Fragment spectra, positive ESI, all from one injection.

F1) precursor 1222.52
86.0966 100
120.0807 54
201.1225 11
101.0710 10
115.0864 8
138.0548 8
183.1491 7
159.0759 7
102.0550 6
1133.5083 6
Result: Low-mass fragments fit 120.0807 C8H10N+, 115.0864 C5H11N2O+, 102.0550 C4H8NO2+, 101.0710 C4H9N2O+, 86.0966 C5H12N+. Often a marker: 120.0807 (phenylalanine immonium), 86.0966 (leucine or isoleucine immonium); isomers are possible. RT 655 s.

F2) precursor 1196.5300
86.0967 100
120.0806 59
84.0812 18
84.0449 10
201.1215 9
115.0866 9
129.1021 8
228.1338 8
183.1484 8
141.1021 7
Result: Low-mass fragments fit 120.0806 C8H10N+, 115.0866 C5H11N2O+, 86.0967 C5H12N+, 84.0812 C5H10N+, 84.0449 C4H6NO+. Often a marker: 120.0806 (phenylalanine immonium), 86.0967 (leucine or isoleucine immonium), 84.0812 (lysine or pipecolate immonium); isomers are possible. RT 651 s.

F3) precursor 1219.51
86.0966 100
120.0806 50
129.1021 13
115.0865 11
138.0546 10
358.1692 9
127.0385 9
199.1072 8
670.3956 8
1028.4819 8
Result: Low-mass fragments fit 120.0806 C8H10N+, 115.0865 C5H11N2O+, 86.0966 C5H12N+. Often a marker: 120.0806 (phenylalanine immonium), 86.0966 (leucine or isoleucine immonium); isomers are possible. RT 630 s.

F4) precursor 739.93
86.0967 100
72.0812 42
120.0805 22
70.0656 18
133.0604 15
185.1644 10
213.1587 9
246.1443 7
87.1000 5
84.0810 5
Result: Low-mass fragments fit 120.0805 C8H10N+, 86.0967 C5H12N+, 84.0810 C5H10N+, 72.0812 C4H10N+, 70.0656 C4H8N+. Often a marker: 120.0805 (phenylalanine immonium), 86.0967 (leucine or isoleucine immonium), 70.0656 (proline immonium); isomers are possible. RT 655 s.

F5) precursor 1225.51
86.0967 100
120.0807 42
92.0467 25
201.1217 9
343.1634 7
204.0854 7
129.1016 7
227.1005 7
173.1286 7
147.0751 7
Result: Low-mass fragments fit 120.0807 C8H10N+, 86.0967 C5H12N+. Often a marker: 120.0807 (phenylalanine immonium), 86.0967 (leucine or isoleucine immonium); isomers are possible. RT 636 s.

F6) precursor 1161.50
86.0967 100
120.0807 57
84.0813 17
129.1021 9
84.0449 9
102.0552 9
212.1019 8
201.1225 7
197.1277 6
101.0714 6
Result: Low-mass fragments fit 120.0807 C8H10N+, 102.0552 C4H8NO2+, 101.0714 C4H9N2O+, 86.0967 C5H12N+, 84.0813 C5H10N+, 84.0449 C4H6NO+. Often a marker: 120.0807 (phenylalanine immonium), 86.0967 (leucine or isoleucine immonium), 84.0813 (lysine or pipecolate immonium); isomers are possible. RT 649 s.

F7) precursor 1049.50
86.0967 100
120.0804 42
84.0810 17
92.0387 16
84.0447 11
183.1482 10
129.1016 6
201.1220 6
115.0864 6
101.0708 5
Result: Low-mass fragments fit 120.0804 C8H10N+, 115.0864 C5H11N2O+, 101.0708 C4H9N2O+, 86.0967 C5H12N+, 84.0810 C5H10N+, 84.0447 C4H6NO+. Often a marker: 120.0804 (phenylalanine immonium), 86.0967 (leucine or isoleucine immonium), 84.0810 (lysine or pipecolate immonium); isomers are possible. RT 664 s.

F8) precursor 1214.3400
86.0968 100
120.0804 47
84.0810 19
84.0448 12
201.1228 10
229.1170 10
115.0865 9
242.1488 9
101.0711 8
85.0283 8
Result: Low-mass fragments fit 120.0804 C8H10N+, 115.0865 C5H11N2O+, 101.0711 C4H9N2O+, 86.0968 C5H12N+, 85.0283 C4H5O2+, 84.0810 C5H10N+, 84.0448 C4H6NO+. Often a marker: 120.0804 (phenylalanine immonium), 86.0968 (leucine or isoleucine immonium), 84.0810 (lysine or pipecolate immonium); isomers are possible. RT 635 s.

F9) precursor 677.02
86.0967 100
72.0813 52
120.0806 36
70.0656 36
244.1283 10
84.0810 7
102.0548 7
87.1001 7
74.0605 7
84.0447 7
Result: Low-mass fragments fit 120.0806 C8H10N+, 102.0548 C4H8NO2+, 86.0967 C5H12N+, 84.0810 C5H10N+, 84.0447 C4H6NO+, 74.0605 C3H8NO+, 72.0813 C4H10N+, 70.0656 C4H8N+. Often a marker: 120.0806 (phenylalanine immonium), 86.0967 (leucine or isoleucine immonium), 70.0656 (proline immonium); isomers are possible. RT 650 s.

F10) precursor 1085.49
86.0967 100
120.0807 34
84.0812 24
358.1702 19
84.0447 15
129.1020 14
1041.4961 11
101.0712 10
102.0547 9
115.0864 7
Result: Low-mass fragments fit 120.0807 C8H10N+, 115.0864 C5H11N2O+, 102.0547 C4H8NO2+, 101.0712 C4H9N2O+, 86.0967 C5H12N+, 84.0812 C5H10N+, 84.0447 C4H6NO+. Often a marker: 120.0807 (phenylalanine immonium), 86.0967 (leucine or isoleucine immonium), 84.0812 (lysine or pipecolate immonium); isomers are possible. RT 625 s.

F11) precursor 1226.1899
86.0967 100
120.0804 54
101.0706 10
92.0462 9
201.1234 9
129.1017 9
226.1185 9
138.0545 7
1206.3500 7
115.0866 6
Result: Low-mass fragments fit 120.0804 C8H10N+, 115.0866 C5H11N2O+, 101.0706 C4H9N2O+, 86.0967 C5H12N+. Often a marker: 120.0804 (phenylalanine immonium), 86.0967 (leucine or isoleucine immonium); isomers are possible. RT 658 s.

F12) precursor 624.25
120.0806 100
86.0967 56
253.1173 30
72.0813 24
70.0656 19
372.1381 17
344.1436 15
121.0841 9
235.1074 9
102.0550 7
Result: Low-mass fragments fit 120.0806 C8H10N+, 102.0550 C4H8NO2+, 86.0967 C5H12N+, 72.0813 C4H10N+, 70.0656 C4H8N+. Often a marker: 120.0806 (phenylalanine immonium), 86.0967 (leucine or isoleucine immonium), 70.0656 (proline immonium); isomers are possible. RT 627 s.

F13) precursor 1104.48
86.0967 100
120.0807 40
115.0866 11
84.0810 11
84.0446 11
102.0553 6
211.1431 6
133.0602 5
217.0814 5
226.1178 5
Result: Low-mass fragments fit 120.0807 C8H10N+, 115.0866 C5H11N2O+, 102.0553 C4H8NO2+, 86.0967 C5H12N+, 84.0810 C5H10N+, 84.0446 C4H6NO+. Often a marker: 120.0807 (phenylalanine immonium), 86.0967 (leucine or isoleucine immonium); isomers are possible. RT 653 s.

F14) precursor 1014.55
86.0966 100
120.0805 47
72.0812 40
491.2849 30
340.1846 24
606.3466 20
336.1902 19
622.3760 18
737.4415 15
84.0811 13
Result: Low-mass fragments fit 120.0805 C8H10N+, 86.0966 C5H12N+, 84.0811 C5H10N+, 72.0812 C4H10N+. Often a marker: 120.0805 (phenylalanine immonium), 86.0966 (leucine or isoleucine immonium); isomers are possible. RT 663 s.

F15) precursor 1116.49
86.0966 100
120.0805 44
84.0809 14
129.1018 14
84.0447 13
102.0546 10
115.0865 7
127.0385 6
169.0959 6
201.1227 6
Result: Low-mass fragments fit 120.0805 C8H10N+, 115.0865 C5H11N2O+, 102.0546 C4H8NO2+, 86.0966 C5H12N+, 84.0809 C5H10N+, 84.0447 C4H6NO+. Often a marker: 120.0805 (phenylalanine immonium), 86.0966 (leucine or isoleucine immonium); isomers are possible. RT 629 s.

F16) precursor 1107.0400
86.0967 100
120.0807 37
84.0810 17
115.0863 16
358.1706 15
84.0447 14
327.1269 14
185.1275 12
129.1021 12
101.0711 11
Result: Low-mass fragments fit 120.0807 C8H10N+, 115.0863 C5H11N2O+, 101.0711 C4H9N2O+, 86.0967 C5H12N+, 84.0810 C5H10N+, 84.0447 C4H6NO+. Often a marker: 120.0807 (phenylalanine immonium), 86.0967 (leucine or isoleucine immonium), 84.0810 (lysine or pipecolate immonium); isomers are possible. RT 620 s.

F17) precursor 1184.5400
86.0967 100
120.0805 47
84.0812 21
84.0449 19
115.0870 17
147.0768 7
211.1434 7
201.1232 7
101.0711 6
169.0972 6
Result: Low-mass fragments fit 147.0768 C5H11N2O3+, 120.0805 C8H10N+, 115.0870 C5H11N2O+, 101.0711 C4H9N2O+, 86.0967 C5H12N+, 84.0812 C5H10N+, 84.0449 C4H6NO+. Often a marker: 120.0805 (phenylalanine immonium), 86.0967 (leucine or isoleucine immonium), 84.0812 (lysine or pipecolate immonium); isomers are possible. RT 643 s.

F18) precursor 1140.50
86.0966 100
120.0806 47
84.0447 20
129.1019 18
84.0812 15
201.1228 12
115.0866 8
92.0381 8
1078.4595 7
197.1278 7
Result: Low-mass fragments fit 120.0806 C8H10N+, 115.0866 C5H11N2O+, 86.0966 C5H12N+, 84.0812 C5H10N+, 84.0447 C4H6NO+. Often a marker: 120.0806 (phenylalanine immonium), 86.0966 (leucine or isoleucine immonium), 84.0812 (lysine or pipecolate immonium); isomers are possible. RT 632 s.

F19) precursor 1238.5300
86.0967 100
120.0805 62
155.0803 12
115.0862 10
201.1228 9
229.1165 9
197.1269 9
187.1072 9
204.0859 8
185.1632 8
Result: Low-mass fragments fit 120.0805 C8H10N+, 115.0862 C5H11N2O+, 86.0967 C5H12N+. Often a marker: 120.0805 (phenylalanine immonium), 86.0967 (leucine or isoleucine immonium); isomers are possible. RT 644 s.

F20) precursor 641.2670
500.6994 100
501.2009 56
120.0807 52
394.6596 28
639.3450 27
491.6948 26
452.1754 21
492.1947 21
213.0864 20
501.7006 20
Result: Low-mass fragments fit 120.0807 C8H10N+. Often a marker: 120.0807 (phenylalanine immonium); isomers are possible. RT 636 s.

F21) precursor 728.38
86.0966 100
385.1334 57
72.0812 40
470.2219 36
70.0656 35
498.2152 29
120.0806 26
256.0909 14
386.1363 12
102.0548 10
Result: Low-mass fragments fit 120.0806 C8H10N+, 102.0548 C4H8NO2+, 86.0966 C5H12N+, 72.0812 C4H10N+, 70.0656 C4H8N+. Often a marker: 120.0806 (phenylalanine immonium), 86.0966 (leucine or isoleucine immonium), 70.0656 (proline immonium); isomers are possible. RT 635 s.

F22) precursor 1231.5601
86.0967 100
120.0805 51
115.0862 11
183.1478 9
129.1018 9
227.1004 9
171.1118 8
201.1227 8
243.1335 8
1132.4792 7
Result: Low-mass fragments fit 120.0805 C8H10N+, 115.0862 C5H11N2O+, 86.0967 C5H12N+. Often a marker: 120.0805 (phenylalanine immonium), 86.0967 (leucine or isoleucine immonium); isomers are possible. RT 656 s.

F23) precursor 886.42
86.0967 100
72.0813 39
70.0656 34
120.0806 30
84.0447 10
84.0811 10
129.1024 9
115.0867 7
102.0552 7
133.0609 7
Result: Low-mass fragments fit 129.1024 C6H13N2O+, 120.0806 C8H10N+, 115.0867 C5H11N2O+, 102.0552 C4H8NO2+, 86.0967 C5H12N+, 84.0811 C5H10N+, 84.0447 C4H6NO+, 72.0813 C4H10N+, 70.0656 C4H8N+. Often a marker: 120.0806 (phenylalanine immonium), 86.0967 (leucine or isoleucine immonium), 70.0656 (proline immonium); isomers are possible. RT 633 s.

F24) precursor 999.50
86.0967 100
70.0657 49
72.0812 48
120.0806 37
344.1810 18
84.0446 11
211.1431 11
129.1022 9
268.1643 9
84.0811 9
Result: Low-mass fragments fit 120.0806 C8H10N+, 86.0967 C5H12N+, 84.0811 C5H10N+, 84.0446 C4H6NO+, 72.0812 C4H10N+, 70.0657 C4H8N+. Often a marker: 120.0806 (phenylalanine immonium), 86.0967 (leucine or isoleucine immonium), 70.0657 (proline immonium); isomers are possible. RT 652 s.

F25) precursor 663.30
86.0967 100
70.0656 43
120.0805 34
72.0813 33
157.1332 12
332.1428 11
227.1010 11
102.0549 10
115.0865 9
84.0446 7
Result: Low-mass fragments fit 120.0805 C8H10N+, 115.0865 C5H11N2O+, 102.0549 C4H8NO2+, 86.0967 C5H12N+, 84.0446 C4H6NO+, 72.0813 C4H10N+, 70.0656 C4H8N+. Often a marker: 120.0805 (phenylalanine immonium), 86.0967 (leucine or isoleucine immonium), 70.0656 (proline immonium); isomers are possible. RT 628 s.

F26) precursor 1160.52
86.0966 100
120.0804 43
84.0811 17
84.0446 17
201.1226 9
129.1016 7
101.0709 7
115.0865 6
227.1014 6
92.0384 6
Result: Low-mass fragments fit 120.0804 C8H10N+, 115.0865 C5H11N2O+, 101.0709 C4H9N2O+, 86.0966 C5H12N+, 84.0811 C5H10N+, 84.0446 C4H6NO+. Often a marker: 120.0804 (phenylalanine immonium), 86.0966 (leucine or isoleucine immonium), 84.0811 (lysine or pipecolate immonium); isomers are possible. RT 662 s.

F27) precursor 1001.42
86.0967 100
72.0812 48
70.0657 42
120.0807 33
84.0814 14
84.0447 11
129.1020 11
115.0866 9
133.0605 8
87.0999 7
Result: Low-mass fragments fit 120.0807 C8H10N+, 115.0866 C5H11N2O+, 86.0967 C5H12N+, 84.0814 C5H10N+, 84.0447 C4H6NO+, 72.0812 C4H10N+, 70.0657 C4H8N+. Often a marker: 120.0807 (phenylalanine immonium), 86.0967 (leucine or isoleucine immonium), 70.0657 (proline immonium); isomers are possible. RT 637 s.

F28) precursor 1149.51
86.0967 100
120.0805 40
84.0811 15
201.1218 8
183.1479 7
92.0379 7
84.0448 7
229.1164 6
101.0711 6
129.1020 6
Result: Low-mass fragments fit 120.0805 C8H10N+, 101.0711 C4H9N2O+, 86.0967 C5H12N+, 84.0811 C5H10N+, 84.0448 C4H6NO+. Often a marker: 120.0805 (phenylalanine immonium), 86.0967 (leucine or isoleucine immonium); isomers are possible. RT 653 s.

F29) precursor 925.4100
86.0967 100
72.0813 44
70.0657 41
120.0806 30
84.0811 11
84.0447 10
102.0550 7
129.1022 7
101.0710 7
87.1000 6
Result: Low-mass fragments fit 120.0806 C8H10N+, 102.0550 C4H8NO2+, 101.0710 C4H9N2O+, 86.0967 C5H12N+, 84.0811 C5H10N+, 84.0447 C4H6NO+, 72.0813 C4H10N+, 70.0657 C4H8N+. Often a marker: 120.0806 (phenylalanine immonium), 86.0967 (leucine or isoleucine immonium), 70.0657 (proline immonium); isomers are possible. RT 645 s.

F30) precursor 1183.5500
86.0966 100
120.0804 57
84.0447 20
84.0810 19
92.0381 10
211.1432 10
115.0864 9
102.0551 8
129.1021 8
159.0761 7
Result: Low-mass fragments fit 159.0761 C6H11N2O3+, 120.0804 C8H10N+, 115.0864 C5H11N2O+, 102.0551 C4H8NO2+, 86.0966 C5H12N+, 84.0810 C5H10N+, 84.0447 C4H6NO+. Often a marker: 120.0804 (phenylalanine immonium), 86.0966 (leucine or isoleucine immonium), 84.0810 (lysine or pipecolate immonium); isomers are possible. RT 661 s.

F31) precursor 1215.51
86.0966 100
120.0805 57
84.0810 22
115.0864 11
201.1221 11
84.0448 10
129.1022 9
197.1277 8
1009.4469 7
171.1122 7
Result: Low-mass fragments fit 120.0805 C8H10N+, 115.0864 C5H11N2O+, 86.0966 C5H12N+, 84.0810 C5H10N+, 84.0448 C4H6NO+. Often a marker: 120.0805 (phenylalanine immonium), 86.0966 (leucine or isoleucine immonium), 84.0810 (lysine or pipecolate immonium); isomers are possible. RT 654 s.

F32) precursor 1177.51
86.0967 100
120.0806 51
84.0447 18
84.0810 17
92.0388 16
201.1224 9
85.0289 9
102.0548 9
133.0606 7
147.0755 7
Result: Low-mass fragments fit 120.0806 C8H10N+, 102.0548 C4H8NO2+, 86.0967 C5H12N+, 85.0289 C4H5O2+, 84.0810 C5H10N+, 84.0447 C4H6NO+. Often a marker: 120.0806 (phenylalanine immonium), 86.0967 (leucine or isoleucine immonium), 84.0810 (lysine or pipecolate immonium); isomers are possible. RT 633 s.

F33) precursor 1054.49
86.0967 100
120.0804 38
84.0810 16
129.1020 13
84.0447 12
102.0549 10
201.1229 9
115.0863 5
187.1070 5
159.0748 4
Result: Low-mass fragments fit 120.0804 C8H10N+, 115.0863 C5H11N2O+, 102.0549 C4H8NO2+, 86.0967 C5H12N+, 84.0810 C5H10N+, 84.0447 C4H6NO+. Often a marker: 120.0804 (phenylalanine immonium), 86.0967 (leucine or isoleucine immonium), 84.0810 (lysine or pipecolate immonium); isomers are possible. RT 634 s.

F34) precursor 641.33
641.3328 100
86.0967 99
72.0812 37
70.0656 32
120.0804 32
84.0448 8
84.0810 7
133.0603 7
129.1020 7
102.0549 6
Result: Low-mass fragments fit 120.0804 C8H10N+, 102.0549 C4H8NO2+, 86.0967 C5H12N+, 84.0810 C5H10N+, 84.0448 C4H6NO+, 72.0812 C4H10N+, 70.0656 C4H8N+. Often a marker: 120.0804 (phenylalanine immonium), 86.0967 (leucine or isoleucine immonium), 70.0656 (proline immonium); isomers are possible. RT 623 s.

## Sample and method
Sample origin: Nostoc punctiforme
Instrument: Q Exactive
Preparation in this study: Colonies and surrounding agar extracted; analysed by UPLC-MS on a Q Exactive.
Sample metadata: strain: ATCC 29133 (PCC 73102); extract: agar surrounding colonies; genotype: wild type
Data set: Nostoc punctiforme ATCC 29133
Repository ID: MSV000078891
